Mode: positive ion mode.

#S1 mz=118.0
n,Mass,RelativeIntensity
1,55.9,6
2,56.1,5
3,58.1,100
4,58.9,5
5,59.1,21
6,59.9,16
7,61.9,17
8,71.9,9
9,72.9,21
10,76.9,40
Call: Likely inorganic or metal-containing ion. This scan alone may not settle the call. Retention time: 13.6 min.

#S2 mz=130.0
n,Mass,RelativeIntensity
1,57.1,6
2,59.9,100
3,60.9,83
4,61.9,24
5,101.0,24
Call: Likely inorganic or metal-containing ion. This scan alone may not settle the call. Retention time: 13.6 min.

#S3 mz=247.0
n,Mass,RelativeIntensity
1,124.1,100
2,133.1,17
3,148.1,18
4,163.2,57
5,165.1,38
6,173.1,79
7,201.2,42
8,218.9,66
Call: Likely inorganic or metal-containing ion. This scan alone may not settle the call. Retention time: 13.6 min.

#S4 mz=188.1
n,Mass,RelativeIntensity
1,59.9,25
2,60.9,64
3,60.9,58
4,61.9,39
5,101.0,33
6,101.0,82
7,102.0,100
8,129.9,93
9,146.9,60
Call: Likely inorganic or metal-containing ion. This scan alone may not settle the call. Retention time: 13.6 min.

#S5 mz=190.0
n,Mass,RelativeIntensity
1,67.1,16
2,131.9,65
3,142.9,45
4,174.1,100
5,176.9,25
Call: Likely inorganic or metal-containing ion. This scan alone may not settle the call. Retention time: 13.6 min.

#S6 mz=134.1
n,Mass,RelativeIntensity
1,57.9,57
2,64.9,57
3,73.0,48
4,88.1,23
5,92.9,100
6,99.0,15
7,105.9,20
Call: Likely inorganic or metal-containing ion. This scan alone may not settle the call. Retention time: 13.6 min.

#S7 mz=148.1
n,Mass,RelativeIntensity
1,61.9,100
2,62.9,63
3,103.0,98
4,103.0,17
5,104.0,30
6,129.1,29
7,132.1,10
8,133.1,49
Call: Likely inorganic or metal-containing ion. This scan alone may not settle the call. Retention time: 13.6 min.

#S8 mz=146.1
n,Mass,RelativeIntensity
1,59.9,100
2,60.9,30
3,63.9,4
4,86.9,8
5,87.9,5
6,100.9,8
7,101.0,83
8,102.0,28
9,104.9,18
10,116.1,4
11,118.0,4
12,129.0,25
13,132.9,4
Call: Likely inorganic or metal-containing ion. This scan alone may not settle the call. Retention time: 13.6 min.

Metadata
Mass spectrometer: ABI Sciex 5600 TripleTOF
Preparation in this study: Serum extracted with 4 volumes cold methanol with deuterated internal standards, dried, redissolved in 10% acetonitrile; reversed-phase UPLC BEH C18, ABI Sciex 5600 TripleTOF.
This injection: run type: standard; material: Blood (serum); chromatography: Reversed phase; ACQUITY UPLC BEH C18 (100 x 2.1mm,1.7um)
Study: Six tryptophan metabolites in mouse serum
